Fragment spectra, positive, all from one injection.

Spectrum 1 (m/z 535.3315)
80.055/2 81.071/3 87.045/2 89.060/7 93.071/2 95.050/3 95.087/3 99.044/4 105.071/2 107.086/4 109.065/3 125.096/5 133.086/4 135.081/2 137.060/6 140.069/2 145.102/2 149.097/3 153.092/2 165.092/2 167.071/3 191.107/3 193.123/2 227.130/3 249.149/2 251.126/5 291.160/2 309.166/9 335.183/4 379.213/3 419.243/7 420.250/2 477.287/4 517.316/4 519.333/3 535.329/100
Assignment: Small ions: 167.071 C9H11O3+, 165.092 C10H13O2+, 109.065 C7H9O+, 107.086 C8H11+, 99.044 C5H7O2+, 89.060 C4H9O2+. Possible markers: 89.060 (polyethylene glycol unit). No confident formula. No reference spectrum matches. Retention 3.9 min.

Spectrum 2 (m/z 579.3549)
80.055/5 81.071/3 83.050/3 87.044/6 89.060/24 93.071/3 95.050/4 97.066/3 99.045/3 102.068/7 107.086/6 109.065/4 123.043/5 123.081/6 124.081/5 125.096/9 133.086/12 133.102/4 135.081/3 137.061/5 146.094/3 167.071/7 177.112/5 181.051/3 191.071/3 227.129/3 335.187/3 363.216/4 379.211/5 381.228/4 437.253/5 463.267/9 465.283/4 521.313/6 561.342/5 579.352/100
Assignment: Best ion formula, uncertain: C32H51O9+. A better scan would help confirm this. Confidence 0.79. Retention 4.0 min.
Fragment ions: 579.352 = C32H51O9+ precursor; 561.342 = C32H49O8+; 521.313 = C29H45O8+; 437.253 = C24H37O7+; 381.228 = C21H33O6+; 379.211 = C21H31O6+; 363.216 = C21H31O5+; 335.187 = C19H27O5+; 227.129 = C12H19O4+; 191.071 = C11H11O3+; 181.051 = C9H9O4+; 167.071 = C9H11O3+; 137.061 = C8H9O2+; 133.102 = C10H13+; 109.065 = C7H9O+; 107.086 = C8H11+; 99.045 = C5H7O2+; 97.066 = C6H9O+; 95.050 = C6H7O+; 93.071 = C7H9+; 87.044 = C4H7O2+; 83.050 = C5H7O+; 81.071 = C6H9+

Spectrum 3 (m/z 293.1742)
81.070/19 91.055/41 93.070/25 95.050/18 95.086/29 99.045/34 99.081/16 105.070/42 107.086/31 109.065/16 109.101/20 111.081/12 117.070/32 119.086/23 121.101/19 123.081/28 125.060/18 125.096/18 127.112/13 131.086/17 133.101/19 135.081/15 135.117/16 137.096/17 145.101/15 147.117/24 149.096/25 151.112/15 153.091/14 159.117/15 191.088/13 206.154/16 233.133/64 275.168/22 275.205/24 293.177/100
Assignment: Best ion formula, uncertain: C17H25O4+. May be an in-source fragment. Confidence 0.77. Retention 3.9 min.
Fragment ions: 293.177 = C17H25O4+ precursor; 159.117 = C12H15+; 153.091 = C9H13O2+; 151.112 = C10H15O+; 149.096 = C10H13O+; 147.117 = C11H15+; 145.101 = C11H13+; 137.096 = C9H13O+; 135.117 = C10H15+; 133.101 = C10H13+; 131.086 = C10H11+; 127.112 = C8H15O+; 125.060 = C7H9O2+; 121.101 = C9H13+; 119.086 = C9H11+; 117.070 = C9H9+; 111.081 = C7H11O+; 109.101 = C8H13+; 109.065 = C7H9O+; 107.086 = C8H11+; 105.070 = C8H9+; 99.081 = C6H11O+; 99.045 = C5H7O2+; 95.086 = C7H11+; 95.050 = C6H7O+; 93.070 = C7H9+; 91.055 = C7H7+; 81.070 = C6H9+

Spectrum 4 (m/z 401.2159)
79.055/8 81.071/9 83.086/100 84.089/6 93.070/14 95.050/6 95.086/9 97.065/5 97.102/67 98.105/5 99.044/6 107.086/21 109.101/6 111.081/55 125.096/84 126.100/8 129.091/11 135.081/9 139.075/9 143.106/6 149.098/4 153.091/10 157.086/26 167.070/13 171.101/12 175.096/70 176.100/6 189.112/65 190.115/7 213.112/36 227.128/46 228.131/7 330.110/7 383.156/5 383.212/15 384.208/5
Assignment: Small ions: 129.091 C7H13O2+, 111.081 C7H11O+, 109.101 C8H13+, 107.086 C8H11+, 99.044 C5H7O2+, 97.102 C7H13+, 97.065 C6H9O+, 95.086 C7H11+, 95.050 C6H7O+, 93.070 C7H9+, 83.086 C6H11+, 81.071 C6H9+, 79.055 C6H7+. Candidate ion formulas, none certain: C20H33O8+, score 0.45. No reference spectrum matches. Retention 3.8 min.

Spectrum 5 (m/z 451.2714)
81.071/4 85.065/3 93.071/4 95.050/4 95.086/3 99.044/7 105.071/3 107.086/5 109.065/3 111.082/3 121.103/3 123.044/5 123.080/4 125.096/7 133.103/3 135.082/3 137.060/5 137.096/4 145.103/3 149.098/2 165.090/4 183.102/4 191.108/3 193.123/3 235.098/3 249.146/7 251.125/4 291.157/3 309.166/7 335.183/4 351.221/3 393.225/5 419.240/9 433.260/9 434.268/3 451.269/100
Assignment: Best ion formula, uncertain: C21H40NO9+. What was isolated is the M+1 isotope of that ion. Retention 3.9 min.

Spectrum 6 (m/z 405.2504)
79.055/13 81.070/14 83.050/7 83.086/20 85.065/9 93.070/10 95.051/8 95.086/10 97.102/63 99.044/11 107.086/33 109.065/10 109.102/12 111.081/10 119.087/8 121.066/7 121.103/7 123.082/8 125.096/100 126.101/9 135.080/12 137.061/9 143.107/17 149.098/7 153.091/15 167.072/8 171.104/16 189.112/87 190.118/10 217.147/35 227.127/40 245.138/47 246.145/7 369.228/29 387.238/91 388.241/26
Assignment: Best ion formula, uncertain: C20H37O8+. Retention 3.9 min.
Fragment ions: 387.238 = C20H35O7+; 369.228 = C20H33O6+; 245.138 = C12H21O5+; 227.127 = C12H19O4+; 189.112 = C9H17O4+; 153.091 = C9H13O2+; 143.107 = C8H15O2+; 111.081 = C7H11O+; 109.102 = C8H13+; 109.065 = C7H9O+; 107.086 = C8H11+; 99.044 = C5H7O2+; 97.102 = C7H13+; 95.086 = C7H11+; 93.070 = C7H9+; 85.065 = C5H9O+; 83.086 = C6H11+; 81.070 = C6H9+; 79.055 = C6H7+

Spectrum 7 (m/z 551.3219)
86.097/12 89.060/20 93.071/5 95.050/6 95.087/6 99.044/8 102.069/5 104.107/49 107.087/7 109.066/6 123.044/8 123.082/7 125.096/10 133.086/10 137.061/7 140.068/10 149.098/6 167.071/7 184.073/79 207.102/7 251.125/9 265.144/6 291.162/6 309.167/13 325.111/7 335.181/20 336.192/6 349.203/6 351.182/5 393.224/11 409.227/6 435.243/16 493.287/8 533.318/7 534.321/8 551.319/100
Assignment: Small ions: 133.086 C6H13O3+, 104.107 C5H14NO+, 99.044 C5H7O2+, 89.060 C4H9O2+, 86.097 C5H12N+. Possible markers: 104.107 (choline), 89.060 (polyethylene glycol unit). No confident formula. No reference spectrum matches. Retention 3.9 min.

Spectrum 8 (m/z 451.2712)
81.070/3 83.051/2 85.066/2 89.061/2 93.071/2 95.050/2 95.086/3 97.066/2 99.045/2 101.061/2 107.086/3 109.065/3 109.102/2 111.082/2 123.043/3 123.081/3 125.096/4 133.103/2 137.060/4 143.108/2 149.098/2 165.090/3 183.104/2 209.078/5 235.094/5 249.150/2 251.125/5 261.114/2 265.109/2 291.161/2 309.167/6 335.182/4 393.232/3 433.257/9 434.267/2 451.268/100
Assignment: Small ions: 109.065 C7H9O+, 107.086 C8H11+, 95.086 C7H11+, 81.070 C6H9+. No confident formula. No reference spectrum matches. Retention 3.8 min.

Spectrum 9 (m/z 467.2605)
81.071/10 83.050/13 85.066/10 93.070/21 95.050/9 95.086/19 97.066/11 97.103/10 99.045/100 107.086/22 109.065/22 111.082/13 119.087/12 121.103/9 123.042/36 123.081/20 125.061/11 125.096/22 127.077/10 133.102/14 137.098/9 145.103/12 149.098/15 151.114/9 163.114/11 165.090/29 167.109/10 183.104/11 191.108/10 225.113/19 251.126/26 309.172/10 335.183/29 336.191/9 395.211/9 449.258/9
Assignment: Small ions: 133.102 C10H13+, 109.065 C7H9O+, 107.086 C8H11+, 99.045 C5H7O2+, 95.086 C7H11+, 93.070 C7H9+. No confident formula. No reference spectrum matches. Retention 4.0 min.

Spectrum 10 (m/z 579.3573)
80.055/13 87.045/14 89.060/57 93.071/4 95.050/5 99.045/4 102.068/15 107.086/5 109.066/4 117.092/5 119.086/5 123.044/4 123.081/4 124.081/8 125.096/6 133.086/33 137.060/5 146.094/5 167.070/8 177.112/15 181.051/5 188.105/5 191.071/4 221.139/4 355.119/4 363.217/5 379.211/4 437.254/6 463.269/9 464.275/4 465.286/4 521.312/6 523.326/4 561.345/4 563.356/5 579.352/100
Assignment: Small ions: 137.060 C8H9O2+, 133.086 C6H13O3+, 119.086 C9H11+, 117.092 C6H13O2+, 107.086 C8H11+, 99.045 C5H7O2+, 93.071 C7H9+, 89.060 C4H9O2+, 87.045 C4H7O2+. Possible markers: 133.086 (polyethylene glycol unit), 89.060 (polyethylene glycol unit). No confident formula. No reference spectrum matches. Retention 3.9 min.

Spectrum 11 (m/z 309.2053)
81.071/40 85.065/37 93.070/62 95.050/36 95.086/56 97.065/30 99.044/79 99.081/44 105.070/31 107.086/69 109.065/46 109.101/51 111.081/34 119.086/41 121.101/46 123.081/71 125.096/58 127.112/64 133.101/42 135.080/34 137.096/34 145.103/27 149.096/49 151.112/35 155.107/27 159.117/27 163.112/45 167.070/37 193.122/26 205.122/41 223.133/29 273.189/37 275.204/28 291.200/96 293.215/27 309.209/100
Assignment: Small ions: 159.117 C12H15+, 151.112 C10H15O+, 149.096 C10H13O+, 137.096 C9H13O+, 133.101 C10H13+, 127.112 C8H15O+, 121.101 C9H13+, 119.086 C9H11+, 111.081 C7H11O+, 109.101 C8H13+, 109.065 C7H9O+, 107.086 C8H11+, 105.070 C8H9+, 99.081 C6H11O+, 99.044 C5H7O2+, 97.065 C6H9O+, 95.086 C7H11+, 95.050 C6H7O+, 93.070 C7H9+, 85.065 C5H9O+, 81.071 C6H9+. No confident formula. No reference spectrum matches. Retention 3.8 min.

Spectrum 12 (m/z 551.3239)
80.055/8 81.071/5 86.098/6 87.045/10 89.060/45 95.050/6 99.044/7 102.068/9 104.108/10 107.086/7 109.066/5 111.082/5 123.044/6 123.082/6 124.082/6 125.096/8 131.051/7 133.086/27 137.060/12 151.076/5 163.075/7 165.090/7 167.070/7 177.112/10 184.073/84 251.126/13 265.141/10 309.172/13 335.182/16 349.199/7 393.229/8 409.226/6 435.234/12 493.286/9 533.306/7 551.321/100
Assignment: Small ions: 133.086 C6H13O3+, 107.086 C8H11+, 99.044 C5H7O2+, 89.060 C4H9O2+, 87.045 C4H7O2+. Possible markers: 133.086 (polyethylene glycol unit), 89.060 (polyethylene glycol unit). No confident formula. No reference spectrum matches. Retention 3.8 min.

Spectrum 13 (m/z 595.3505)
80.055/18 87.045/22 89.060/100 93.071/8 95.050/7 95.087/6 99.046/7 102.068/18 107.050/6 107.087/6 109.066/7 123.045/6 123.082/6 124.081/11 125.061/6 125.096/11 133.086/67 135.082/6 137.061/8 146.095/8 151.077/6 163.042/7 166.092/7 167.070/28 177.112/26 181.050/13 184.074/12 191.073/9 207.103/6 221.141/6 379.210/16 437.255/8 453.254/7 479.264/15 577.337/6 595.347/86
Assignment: Small ions: 133.086 C6H13O3+, 123.045 C7H7O2+, 89.060 C4H9O2+, 87.045 C4H7O2+. Possible markers: 133.086 (polyethylene glycol unit), 89.060 (polyethylene glycol unit). No confident formula. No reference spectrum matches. Retention 3.9 min.

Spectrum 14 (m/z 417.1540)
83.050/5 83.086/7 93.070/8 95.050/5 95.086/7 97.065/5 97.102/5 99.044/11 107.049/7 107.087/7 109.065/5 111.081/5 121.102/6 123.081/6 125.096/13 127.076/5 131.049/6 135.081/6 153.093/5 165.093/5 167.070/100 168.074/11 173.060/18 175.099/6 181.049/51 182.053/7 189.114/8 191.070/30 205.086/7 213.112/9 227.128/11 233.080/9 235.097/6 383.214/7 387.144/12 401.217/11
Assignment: Tentatively Ciwujiatone, COc1cc(C(=O)C2COC(c3cc(OC)c(O)c(OC)c3)C2CO)cc(OC)c1O (C22H26O9, [M+H-H2O]+). Class: Furanoid lignans. Confidence 0.53. Retention 3.9 min.
Candidates for C22H26O9 [M+H-H2O]+, with the chance of each: 0.53 Ciwujiatone, COc1cc(C(=O)C2COC(c3cc(OC)c(O)c(OC)c3)C2CO)cc(OC)c1O; 0.03 COc1cc(C2OCC3C2COC3(O)c2cc(OC)c(O)c(OC)c2)cc(OC)c1O (in silico); 0.44 something else
Fragment ions: 387.144 = C21H23O7+; 235.097 = C13H15O4+; 233.080 = C13H13O4+; 227.128 = C12H19O4+; 213.112 = C11H17O4+; 205.086 = C12H13O3+; 191.070 = C11H11O3+; 181.049 = C9H9O4+; 173.060 = C11H9O2+; 167.070 = C9H11O3+; 131.049 = C9H7O+; 127.076 = C7H11O2+; 121.102 = C9H13+; 111.081 = C7H11O+; 109.065 = C7H9O+; 107.049 = C7H7O+; 99.044 = C5H7O2+; 97.102 = C7H13+; 97.065 = C6H9O+; 95.086 = C7H11+; 95.050 = C6H7O+; 93.070 = C7H9+; 83.086 = C6H11+; 83.050 = C5H7O+

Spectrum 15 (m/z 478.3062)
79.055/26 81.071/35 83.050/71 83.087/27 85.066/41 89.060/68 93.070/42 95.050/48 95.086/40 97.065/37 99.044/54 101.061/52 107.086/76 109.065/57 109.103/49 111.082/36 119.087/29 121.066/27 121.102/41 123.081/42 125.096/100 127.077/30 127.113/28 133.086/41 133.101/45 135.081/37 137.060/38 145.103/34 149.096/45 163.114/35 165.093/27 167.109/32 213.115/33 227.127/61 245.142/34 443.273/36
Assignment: Small ions: 149.096 C10H13O+, 133.101 C10H13+, 121.102 C9H13+, 109.065 C7H9O+, 107.086 C8H11+, 99.044 C5H7O2+, 97.065 C6H9O+, 95.086 C7H11+, 95.050 C6H7O+, 93.070 C7H9+, 89.060 C4H9O2+, 85.066 C5H9O+, 83.050 C5H7O+. Possible markers: 89.060 (polyethylene glycol unit). No confident formula. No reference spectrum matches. Retention 4.0 min.

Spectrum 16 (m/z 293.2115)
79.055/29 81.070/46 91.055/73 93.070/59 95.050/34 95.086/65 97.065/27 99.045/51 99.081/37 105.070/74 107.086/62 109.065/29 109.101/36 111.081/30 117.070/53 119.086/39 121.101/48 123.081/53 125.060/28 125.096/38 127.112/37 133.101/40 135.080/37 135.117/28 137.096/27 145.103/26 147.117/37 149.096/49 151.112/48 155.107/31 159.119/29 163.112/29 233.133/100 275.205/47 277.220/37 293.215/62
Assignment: Small ions: 163.112 C11H15O+, 155.107 C9H15O2+, 151.112 C10H15O+, 149.096 C10H13O+, 147.117 C11H15+, 137.096 C9H13O+, 135.117 C10H15+, 133.101 C10H13+, 127.112 C8H15O+, 125.060 C7H9O2+, 121.101 C9H13+, 119.086 C9H11+, 117.070 C9H9+, 111.081 C7H11O+, 109.101 C8H13+, 109.065 C7H9O+, 107.086 C8H11+, 105.070 C8H9+, 99.081 C6H11O+, 99.045 C5H7O2+, 97.065 C6H9O+, 95.086 C7H11+, 95.050 C6H7O+, 93.070 C7H9+, 91.055 C7H7+, 81.070 C6H9+, 79.055 C6H7+. Possible markers: 91.055 (benzyl or tropylium). No confident formula. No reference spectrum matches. Retention 3.9 min.

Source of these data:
Listed for the study as a whole: Homo sapiens, environmental samples
Instrument: Orbitrap (Q-Exactive)
Preparation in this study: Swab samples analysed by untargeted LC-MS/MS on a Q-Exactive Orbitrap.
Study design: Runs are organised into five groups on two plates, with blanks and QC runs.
Sample: material: swab
